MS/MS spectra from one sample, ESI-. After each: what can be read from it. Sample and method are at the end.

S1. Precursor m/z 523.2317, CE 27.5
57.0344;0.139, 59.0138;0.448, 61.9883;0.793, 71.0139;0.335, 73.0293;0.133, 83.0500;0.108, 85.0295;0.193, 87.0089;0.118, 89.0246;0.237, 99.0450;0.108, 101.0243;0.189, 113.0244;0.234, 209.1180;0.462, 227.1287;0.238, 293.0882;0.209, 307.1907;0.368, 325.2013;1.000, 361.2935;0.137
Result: Fragments with one fitting formula: 113.0244 C5H5O3-, 101.0243 C4H5O3-, 99.0450 C5H7O2-, 89.0246 C3H5O3-, 87.0089 C3H3O3-, 85.0295 C4H5O2-, 83.0500 C5H7O-, 73.0293 C3H5O2-, 71.0139 C3H3O2-, 59.0138 C2H3O2-, 57.0344 C3H5O-. Often a marker: 113.0244 (hexuronic acid or hexose fragment), 89.0246 (lactate); isomers are possible. No formula scored well. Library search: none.

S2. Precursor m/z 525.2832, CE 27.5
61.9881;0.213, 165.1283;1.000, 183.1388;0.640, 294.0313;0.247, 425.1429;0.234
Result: Fragments with one fitting formula: 165.1283 C11H17O-. No formula scored well. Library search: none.

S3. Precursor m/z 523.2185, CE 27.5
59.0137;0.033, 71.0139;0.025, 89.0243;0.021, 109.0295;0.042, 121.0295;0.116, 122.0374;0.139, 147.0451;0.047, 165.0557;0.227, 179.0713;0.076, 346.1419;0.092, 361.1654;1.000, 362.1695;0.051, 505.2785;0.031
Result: Tentatively Secoisolariciresinol monoglucoside, COc1cc(CC(CO)C(COC2OC(CO)C(O)C(O)C2O)Cc2ccc(O)c(OC)c2)ccc1O or a related isomer (C26H36O11, [M-H]-). Likely class: Lignan glycosides.
Chance of each structure for C26H36O11 [M-H]-: Secoisolariciresinol monoglucoside, COc1cc(CC(CO)C(COC2OC(CO)C(O)C(O)C2O)Cc2ccc(O)c(OC)c2)ccc1O 0.55; none of these 0.45
Peaks: m/z 109.0295 C6H5O2-; m/z 121.0295 C7H5O2-; m/z 122.0374 C7H6O2-•; m/z 147.0451 C9H7O2-; m/z 165.0557 C9H9O3-; m/z 179.0713 C10H11O3-; m/z 361.1654 C20H25O6-

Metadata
Species named by the depositors: Pinellia ternata
Acquired on: Q Exactive
Dataset: Reference metabolome of Pinellia ternata, several tissues, redundant spectra removed
